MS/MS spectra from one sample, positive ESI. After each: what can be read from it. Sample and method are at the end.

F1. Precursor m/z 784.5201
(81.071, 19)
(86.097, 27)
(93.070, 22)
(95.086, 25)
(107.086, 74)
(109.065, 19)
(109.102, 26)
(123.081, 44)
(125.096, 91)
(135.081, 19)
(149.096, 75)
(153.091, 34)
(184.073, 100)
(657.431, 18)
Fragments with one fitting formula: 149.096 C10H13O+, 135.081 C9H11O+, 125.096 C8H13O+, 123.081 C8H11O+, 109.102 C8H13+, 109.065 C7H9O+, 107.086 C8H11+, 95.086 C7H11+, 93.070 C7H9+, 86.097 C5H12N+, 81.071 C6H9+. No confident formula. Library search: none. tR 12.9 min.

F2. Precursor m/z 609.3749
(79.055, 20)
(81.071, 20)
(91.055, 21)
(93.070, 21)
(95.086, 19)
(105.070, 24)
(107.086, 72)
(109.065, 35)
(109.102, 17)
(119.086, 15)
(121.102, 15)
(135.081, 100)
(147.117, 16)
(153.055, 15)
Fragments with one fitting formula: 153.055 C8H9O3+, 147.117 C11H15+, 135.081 C9H11O+, 121.102 C9H13+, 119.086 C9H11+, 109.102 C8H13+, 109.065 C7H9O+, 107.086 C8H11+, 105.070 C8H9+, 95.086 C7H11+, 93.070 C7H9+, 91.055 C7H7+. Tentative formulas, best first: C32H53N2O9+ 0.18; C35H54NaO7+ 0.10. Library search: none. tR 13.7 min.

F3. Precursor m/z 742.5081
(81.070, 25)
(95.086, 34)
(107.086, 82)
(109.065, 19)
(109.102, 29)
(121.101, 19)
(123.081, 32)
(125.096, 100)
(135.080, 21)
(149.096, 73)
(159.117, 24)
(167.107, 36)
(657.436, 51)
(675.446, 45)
Tentatively Nigericin, COC1CC(CC2CCC(C)C(C(C)C(=O)O)O2)OC2(OC(C)(C3CCC(C)(C4OC(C5OC(O)(CO)C(C)CC5C)CC4C)O3)CC2C)C1C (C40H68O11, [M+NH4]+). tR 13.6 min.
Candidates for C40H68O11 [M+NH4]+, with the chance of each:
  Nigericin, COC1CC(CC2CCC(C)C(C(C)C(=O)O)O2)OC2(OC(C)(C3CCC(C)(C4OC(C5OC(O)(CO)C(C)CC5C)CC4C)O3)CC2C)C1C, p=52%
  Abierixin, COC1CC(CC(O)CCC(C)C=C(C)C(=O)O)OC2(OC(C)(C3CCC(C)(C4OC(C5OC(O)(CO)C(C)CC5C)CC4C)O3)CC2C)C1C, p=12%
  CC1CC(C)C(O)(CO)OC1C1CC(C)C(C2(C)CCC(C3(C)CC(C)C4(OC(CC5CCC(C)C(C(C)C(=O)O)O5)CC(CO)C4C)O3)O2)O1, p=4%
  none of these, p=32%
Peak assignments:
  675.446 = C39H63O9+ loss of CH9NO2
  657.436 = C39H61O8+ loss of CH11NO3
  167.107 = C10H15O2+
  159.117 = C12H15+
  149.096 = C10H13O+
  135.080 = C9H11O+
  125.096 = C8H13O+
  123.081 = C8H11O+
  121.101 = C9H13+
  109.102 = C8H13+
  109.065 = C7H9O+
  107.086 = C8H11+
  95.086 = C7H11+
  81.070 = C6H9+

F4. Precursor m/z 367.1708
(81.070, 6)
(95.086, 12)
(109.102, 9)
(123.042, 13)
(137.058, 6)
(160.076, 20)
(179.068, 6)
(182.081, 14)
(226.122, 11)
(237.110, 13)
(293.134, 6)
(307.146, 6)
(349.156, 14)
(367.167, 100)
Fragments with one fitting formula: 160.076 C10H10NO+, 109.102 C8H13+, 95.086 C7H11+, 81.070 C6H9+. No confident formula. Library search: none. tR 13.3 min.

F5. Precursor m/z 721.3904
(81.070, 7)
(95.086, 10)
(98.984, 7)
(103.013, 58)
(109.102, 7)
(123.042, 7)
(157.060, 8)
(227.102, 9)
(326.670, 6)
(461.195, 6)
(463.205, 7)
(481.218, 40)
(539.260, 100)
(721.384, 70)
Fragments with one fitting formula: 109.102 C8H13+, 95.086 C7H11+, 81.070 C6H9+. No confident formula. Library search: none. tR 13.4 min.

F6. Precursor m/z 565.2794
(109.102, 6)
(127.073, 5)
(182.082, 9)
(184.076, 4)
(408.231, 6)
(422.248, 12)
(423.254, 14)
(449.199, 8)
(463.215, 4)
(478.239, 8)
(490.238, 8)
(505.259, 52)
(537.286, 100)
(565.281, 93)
Losses from the precursor: CO to 537.286, C2H4O2 to 505.259. Fragments with one fitting formula: 109.102 C8H13+. No confident formula. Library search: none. tR 12.6 min.

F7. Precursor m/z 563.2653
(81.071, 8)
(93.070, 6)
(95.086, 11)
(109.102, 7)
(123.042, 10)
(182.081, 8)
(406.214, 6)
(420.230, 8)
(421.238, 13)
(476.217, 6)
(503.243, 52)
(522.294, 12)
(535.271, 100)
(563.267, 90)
Best ion formula, uncertain: C34H35N4O4+. tR 13.3 min.
Candidates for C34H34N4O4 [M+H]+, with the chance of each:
  C=CC1=C(C)c2cc3[nH]c(cc4nc(cc5[nH]c(cc1n2)c(C)c5CCC(=O)O)C(CCOC=O)=C4C)c(C)c3C=C, p=20%
  none of these, p=80%
Peak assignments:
  563.267 = C34H35N4O4+ precursor
  535.271 = C33H35N4O3+ loss of CO
  182.081 = C9H12NO3+
  109.102 = C8H13+
  95.086 = C7H11+
  93.070 = C7H9+
  81.071 = C6H9+

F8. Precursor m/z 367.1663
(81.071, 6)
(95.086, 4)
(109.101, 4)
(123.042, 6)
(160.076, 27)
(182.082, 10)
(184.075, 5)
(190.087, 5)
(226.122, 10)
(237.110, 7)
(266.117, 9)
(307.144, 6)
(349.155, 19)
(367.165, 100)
Ion C21H23N2O4+, likely [M+H]+ of C21H22N2O4; structure open. tR 12.8 min.
Candidates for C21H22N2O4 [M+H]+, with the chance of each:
  Speradine a, CC(=O)C1=C(O)C2C3C4C(=O)N(C)c5cccc(c54)CC3C(C)(C)N2C1=O, p=23%
  none of these, p=77%
Peak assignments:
  367.165 = C21H23N2O4+ precursor
  349.155 = C21H21N2O3+ loss of H2O
  226.122 = C15H16NO+ loss of C6H7NO3
  190.087 = C11H12NO2+ loss of C10H11NO2
  184.075 = C12H10NO+ loss of C9H13NO3
  182.082 = C9H12NO3+ loss of C12H11NO
  160.076 = C10H10NO+
  109.101 = C8H13+
  95.086 = C7H11+
  81.071 = C6H9+

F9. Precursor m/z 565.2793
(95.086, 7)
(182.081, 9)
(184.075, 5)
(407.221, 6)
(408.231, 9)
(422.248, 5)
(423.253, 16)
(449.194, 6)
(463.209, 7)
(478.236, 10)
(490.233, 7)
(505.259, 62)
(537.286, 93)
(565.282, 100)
Losses from the precursor: CO to 537.286, C2H4O2 to 505.259. Fragments with one fitting formula: 95.086 C7H11+. No confident formula. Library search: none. tR 12.7 min.

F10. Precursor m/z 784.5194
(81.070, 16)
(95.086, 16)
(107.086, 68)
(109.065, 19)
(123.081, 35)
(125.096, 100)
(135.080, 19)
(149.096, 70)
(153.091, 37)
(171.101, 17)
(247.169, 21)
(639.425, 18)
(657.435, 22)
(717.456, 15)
Tentatively COC1CC(CC2CCC(C)C(C(C)C(=O)O)O2)OC2(OC(C)(C3CCC(C)(C4OC(C5OC(O)(COC(C)=O)C(C)CC5C)CC4C)O3)CC2C)C1C or a related isomer (C42H70O12, [M+NH4]+). tR 13.3 min.
Candidates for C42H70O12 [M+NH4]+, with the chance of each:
  COC1CC(CC2CCC(C)C(C(C)C(=O)O)O2)OC2(OC(C)(C3CCC(C)(C4OC(C5OC(O)(COC(C)=O)C(C)CC5C)CC4C)O3)CC2C)C1C, p=39%
  none of these, p=61%
Peak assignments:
  639.425 = C39H59O7+ loss of C3H15NO5
  247.169 = C16H23O2+
  171.101 = C9H15O3+
  153.091 = C9H13O2+
  149.096 = C10H13O+
  135.080 = C9H11O+
  125.096 = C8H13O+
  123.081 = C8H11O+
  109.065 = C7H9O+
  107.086 = C8H11+
  95.086 = C7H11+
  81.070 = C6H9+

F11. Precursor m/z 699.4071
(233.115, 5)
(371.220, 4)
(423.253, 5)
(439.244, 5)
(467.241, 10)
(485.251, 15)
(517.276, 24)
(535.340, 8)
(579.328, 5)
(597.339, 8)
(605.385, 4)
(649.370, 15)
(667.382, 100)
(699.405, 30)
Ion C38H60NaO10+, likely [M+Na]+ of C38H60O10; structure open. tR 13.5 min.
Peak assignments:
  699.405 = C38H60NaO10+ precursor
  667.382 = C37H56NaO9+ loss of CH4O
  597.339 = C33H50NaO8+ loss of C5H10O2
  535.340 = C32H48NaO5+ loss of C6H12O5
  485.251 = C26H38NaO7+
  467.241 = C26H36NaO6+
  423.253 = C27H35O4+
  233.115 = C12H18NaO3+

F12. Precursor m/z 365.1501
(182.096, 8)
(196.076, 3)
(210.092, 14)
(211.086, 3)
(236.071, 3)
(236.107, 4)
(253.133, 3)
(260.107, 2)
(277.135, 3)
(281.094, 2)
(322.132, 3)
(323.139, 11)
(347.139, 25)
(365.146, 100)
Tentative formulas, best first: C21H21N2O4+ 0.75. The first would be C21H20N2O4 as [M+H]+. If C21H21N2O4+: main product ions: 347.139 C21H19N2O3+, 323.139 C19H19N2O3+, 281.094 C16H13N2O3+, 277.135 C18H17N2O+, 260.107 C18H14NO+, 253.133 C16H17N2O+, 236.107 C16H14NO+, 236.071 C15H10NO2+, 211.086 C13H11N2O+, 210.092 C14H12NO+, 196.076 C13H10NO+, 182.096 C13H12N+. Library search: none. tR 12.4 min.

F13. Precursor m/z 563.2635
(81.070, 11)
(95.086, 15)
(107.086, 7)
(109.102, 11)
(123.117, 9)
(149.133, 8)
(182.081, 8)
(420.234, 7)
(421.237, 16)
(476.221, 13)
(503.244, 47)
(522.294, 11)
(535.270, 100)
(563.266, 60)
Best ion formula, uncertain: C34H35N4O4+. tR 13.3 min.
Candidates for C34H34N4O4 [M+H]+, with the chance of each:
  C=CC1=C(C)c2cc3[nH]c(cc4nc(cc5[nH]c(cc1n2)c(C)c5CCC(=O)O)C(CCOC=O)=C4C)c(C)c3C=C, p=20%
  none of these, p=80%
Peak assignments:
  563.266 = C34H35N4O4+ precursor
  535.270 = C33H35N4O3+ loss of CO
  503.244 = C32H31N4O2+ loss of C2H4O2
  476.221 = C30H28N4O2+•
  420.234 = C30H30NO+ loss of C4H5N3O3
  182.081 = C9H12NO3+
  149.133 = C11H17+
  123.117 = C9H15+
  109.102 = C8H13+
  107.086 = C8H11+
  95.086 = C7H11+
  81.070 = C6H9+

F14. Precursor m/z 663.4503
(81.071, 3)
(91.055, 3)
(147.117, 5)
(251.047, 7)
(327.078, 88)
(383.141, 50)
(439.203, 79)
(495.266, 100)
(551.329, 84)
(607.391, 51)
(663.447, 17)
Losses from the precursor: C4H8 to 607.391. Fragments with one fitting formula: 147.117 C11H15+. No confident formula. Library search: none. tR 13.7 min.

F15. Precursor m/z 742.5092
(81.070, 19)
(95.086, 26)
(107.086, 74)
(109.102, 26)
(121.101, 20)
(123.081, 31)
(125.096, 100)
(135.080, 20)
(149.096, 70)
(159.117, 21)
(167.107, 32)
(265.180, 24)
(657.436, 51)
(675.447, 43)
Tentatively Nigericin, COC1CC(CC2CCC(C)C(C(C)C(=O)O)O2)OC2(OC(C)(C3CCC(C)(C4OC(C5OC(O)(CO)C(C)CC5C)CC4C)O3)CC2C)C1C (C40H68O11, [M+NH4]+). tR 13.6 min.
Candidates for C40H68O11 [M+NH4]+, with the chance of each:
  Nigericin, COC1CC(CC2CCC(C)C(C(C)C(=O)O)O2)OC2(OC(C)(C3CCC(C)(C4OC(C5OC(O)(CO)C(C)CC5C)CC4C)O3)CC2C)C1C, p=52%
  Abierixin, COC1CC(CC(O)CCC(C)C=C(C)C(=O)O)OC2(OC(C)(C3CCC(C)(C4OC(C5OC(O)(CO)C(C)CC5C)CC4C)O3)CC2C)C1C, p=12%
  CC1CC(C)C(O)(CO)OC1C1CC(C)C(C2(C)CCC(C3(C)CC(C)C4(OC(CC5CCC(C)C(C(C)C(=O)O)O5)CC(CO)C4C)O3)O2)O1, p=4%
  none of these, p=32%
Peak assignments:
  675.447 = C39H63O9+ loss of CH9NO2
  657.436 = C39H61O8+ loss of CH11NO3
  265.180 = C16H25O3+
  167.107 = C10H15O2+
  159.117 = C12H15+
  149.096 = C10H13O+
  135.080 = C9H11O+
  125.096 = C8H13O+
  123.081 = C8H11O+
  121.101 = C9H13+
  109.102 = C8H13+
  107.086 = C8H11+
  95.086 = C7H11+
  81.070 = C6H9+

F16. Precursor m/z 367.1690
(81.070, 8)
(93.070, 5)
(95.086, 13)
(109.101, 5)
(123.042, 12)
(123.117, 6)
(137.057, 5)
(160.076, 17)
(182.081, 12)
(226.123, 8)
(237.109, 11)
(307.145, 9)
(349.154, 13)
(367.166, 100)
Fragments with one fitting formula: 123.117 C9H15+, 109.101 C8H13+, 95.086 C7H11+, 93.070 C7H9+, 81.070 C6H9+. No confident formula. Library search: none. tR 13.2 min.

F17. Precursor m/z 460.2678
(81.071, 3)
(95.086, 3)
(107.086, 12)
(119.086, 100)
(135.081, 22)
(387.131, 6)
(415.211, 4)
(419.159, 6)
Fragments with one fitting formula: 135.081 C9H11O+, 119.086 C9H11+, 107.086 C8H11+. Tentative formulas, best first: C26H38NO6+ 0.12. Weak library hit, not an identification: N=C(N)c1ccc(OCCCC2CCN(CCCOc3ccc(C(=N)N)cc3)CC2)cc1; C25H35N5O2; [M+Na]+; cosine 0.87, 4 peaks. tR 13.4 min.

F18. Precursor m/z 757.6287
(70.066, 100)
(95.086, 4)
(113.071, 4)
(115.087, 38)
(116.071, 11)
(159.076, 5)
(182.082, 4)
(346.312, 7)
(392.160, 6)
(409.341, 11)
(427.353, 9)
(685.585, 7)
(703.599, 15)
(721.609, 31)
Losses from the precursor: 2 H2O to 721.609, 3 H2O to 703.599. Fragments with one fitting formula: 116.071 C5H10NO2+, 115.087 C5H11N2O+. No confident formula. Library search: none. tR 12.6 min.

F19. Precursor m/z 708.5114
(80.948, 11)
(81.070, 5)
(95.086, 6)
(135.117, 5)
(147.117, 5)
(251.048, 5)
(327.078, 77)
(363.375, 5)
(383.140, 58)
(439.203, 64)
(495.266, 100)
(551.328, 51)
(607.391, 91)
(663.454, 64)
Fragments with one fitting formula: 147.117 C11H15+, 95.086 C7H11+. Tentative formulas, best first: C44H71NO4P+ 0.11. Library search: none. tR 13.6 min.

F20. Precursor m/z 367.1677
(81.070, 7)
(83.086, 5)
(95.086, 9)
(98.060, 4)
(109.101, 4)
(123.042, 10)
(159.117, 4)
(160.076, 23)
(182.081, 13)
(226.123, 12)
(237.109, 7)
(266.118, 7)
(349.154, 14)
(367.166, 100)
Best ion formula, uncertain: C21H23N2O4+. tR 13.0 min.
Peak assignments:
  367.166 = C21H23N2O4+ precursor
  266.118 = C17H16NO2+ loss of C4H7NO2
  226.123 = C15H16NO+ loss of C6H7NO3
  182.081 = C9H12NO3+ loss of C12H11NO
  160.076 = C10H10NO+
  159.117 = C12H15+
  109.101 = C8H13+
  98.060 = C5H8NO+
  95.086 = C7H11+
  83.086 = C6H11+
  81.070 = C6H9+

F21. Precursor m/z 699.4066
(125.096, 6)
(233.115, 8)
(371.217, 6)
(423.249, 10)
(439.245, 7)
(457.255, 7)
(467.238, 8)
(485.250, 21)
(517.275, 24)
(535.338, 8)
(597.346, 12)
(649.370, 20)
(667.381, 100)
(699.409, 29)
Ion C38H60NaO10+, likely [M+Na]+ of C38H60O10; structure open. tR 13.1 min.
Peak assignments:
  699.409 = C38H60NaO10+ precursor
  667.381 = C37H56NaO9+ loss of CH4O
  439.245 = C25H36NaO5+
  233.115 = C12H18NaO3+
  125.096 = C8H13O+

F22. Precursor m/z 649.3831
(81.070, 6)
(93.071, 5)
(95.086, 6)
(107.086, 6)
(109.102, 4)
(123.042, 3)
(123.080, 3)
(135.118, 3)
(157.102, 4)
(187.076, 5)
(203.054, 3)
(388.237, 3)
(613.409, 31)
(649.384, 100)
Losses from the precursor: HCl to 613.409. Fragments with one fitting formula: 157.102 C12H13+, 81.070 C6H9+. No confident formula. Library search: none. tR 13.2 min.

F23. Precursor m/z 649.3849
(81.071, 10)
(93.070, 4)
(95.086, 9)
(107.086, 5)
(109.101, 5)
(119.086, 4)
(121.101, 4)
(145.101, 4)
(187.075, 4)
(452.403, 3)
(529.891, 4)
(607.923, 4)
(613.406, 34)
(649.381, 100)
Fragments with one fitting formula: 145.101 C11H13+, 121.101 C9H13+, 119.086 C9H11+, 109.101 C8H13+, 107.086 C8H11+, 95.086 C7H11+, 93.070 C7H9+, 81.071 C6H9+. No confident formula. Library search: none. tR 13.2 min.

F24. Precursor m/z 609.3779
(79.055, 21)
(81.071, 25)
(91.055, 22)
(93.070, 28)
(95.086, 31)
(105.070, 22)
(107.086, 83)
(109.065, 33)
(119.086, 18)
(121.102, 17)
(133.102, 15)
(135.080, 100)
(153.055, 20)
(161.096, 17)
Fragments with one fitting formula: 153.055 C8H9O3+, 135.080 C9H11O+, 133.102 C10H13+, 109.065 C7H9O+, 107.086 C8H11+, 105.070 C8H9+, 95.086 C7H11+, 93.070 C7H9+, 91.055 C7H7+. No confident formula. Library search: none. tR 13.7 min.

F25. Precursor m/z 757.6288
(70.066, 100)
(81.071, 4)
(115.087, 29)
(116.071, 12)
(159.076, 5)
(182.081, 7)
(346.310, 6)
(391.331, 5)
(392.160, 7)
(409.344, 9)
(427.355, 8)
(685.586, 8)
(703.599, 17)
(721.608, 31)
Losses from the precursor: 2 H2O to 721.608, 3 H2O to 703.599. Fragments with one fitting formula: 159.076 C6H11N2O3+, 116.071 C5H10NO2+, 115.087 C5H11N2O+. No confident formula. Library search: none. tR 12.8 min.

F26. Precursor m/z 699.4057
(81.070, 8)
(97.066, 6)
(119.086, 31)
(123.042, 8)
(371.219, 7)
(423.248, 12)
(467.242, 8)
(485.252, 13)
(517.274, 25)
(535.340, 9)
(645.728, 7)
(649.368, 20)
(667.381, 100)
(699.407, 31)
Ion C38H60NaO10+, likely [M+Na]+ of C38H60O10; structure open. tR 12.6 min.
Peak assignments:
  699.407 = C38H60NaO10+ precursor
  667.381 = C37H56NaO9+ loss of CH4O
  535.340 = C32H48NaO5+ loss of C6H12O5
  485.252 = C26H38NaO7+
  467.242 = C26H36NaO6+
  123.042 = C5H8NaO2+
  119.086 = C9H11+
  97.066 = C6H9O+
  81.070 = C6H9+

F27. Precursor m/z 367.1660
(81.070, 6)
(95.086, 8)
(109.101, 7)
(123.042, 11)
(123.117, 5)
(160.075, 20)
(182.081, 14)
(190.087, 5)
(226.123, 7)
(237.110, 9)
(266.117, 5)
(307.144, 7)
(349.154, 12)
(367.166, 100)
Best ion formula, uncertain: C21H23N2O4+. tR 13.1 min.
Peak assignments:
  367.166 = C21H23N2O4+ precursor
  349.154 = C21H21N2O3+ loss of H2O
  307.144 = C19H19N2O2+ loss of C2H4O2
  266.117 = C17H16NO2+ loss of C4H7NO2
  226.123 = C15H16NO+ loss of C6H7NO3
  190.087 = C11H12NO2+ loss of C10H11NO2
  182.081 = C9H12NO3+ loss of C12H11NO
  160.075 = C10H10NO+
  123.117 = C9H15+
  109.101 = C8H13+
  95.086 = C7H11+
  81.070 = C6H9+

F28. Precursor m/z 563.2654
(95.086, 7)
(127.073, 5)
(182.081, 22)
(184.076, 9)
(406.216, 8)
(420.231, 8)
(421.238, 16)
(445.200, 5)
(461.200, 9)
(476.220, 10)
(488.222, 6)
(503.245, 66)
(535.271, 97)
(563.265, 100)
Best ion formula, uncertain: C34H35N4O4+. tR 12.8 min.
Candidates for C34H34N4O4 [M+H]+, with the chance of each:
  C=CC1=C(C)c2cc3[nH]c(cc4nc(cc5[nH]c(cc1n2)c(C)c5CCC(=O)O)C(CCOC=O)=C4C)c(C)c3C=C, p=20%
  none of these, p=80%
Peak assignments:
  563.265 = C34H35N4O4+ precursor
  535.271 = C33H35N4O3+ loss of CO
  503.245 = C32H31N4O2+ loss of C2H4O2
  476.220 = C30H28N4O2+•
  184.076 = C12H10NO+
  182.081 = C9H12NO3+
  95.086 = C7H11+

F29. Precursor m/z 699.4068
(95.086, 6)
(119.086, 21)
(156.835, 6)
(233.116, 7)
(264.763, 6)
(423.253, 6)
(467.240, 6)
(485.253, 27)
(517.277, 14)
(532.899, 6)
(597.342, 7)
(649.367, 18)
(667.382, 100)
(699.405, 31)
Ion C38H60NaO10+, likely [M+Na]+ of C38H60O10; structure open. tR 12.7 min.
Peak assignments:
  699.405 = C38H60NaO10+ precursor
  667.382 = C37H56NaO9+ loss of CH4O
  597.342 = C33H50NaO8+ loss of C5H10O2
  467.240 = C26H36NaO6+
  423.253 = C27H35O4+
  233.116 = C12H18NaO3+
  119.086 = C9H11+
  95.086 = C7H11+

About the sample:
Acquired on: Q Exactive
Run type: blank
Project: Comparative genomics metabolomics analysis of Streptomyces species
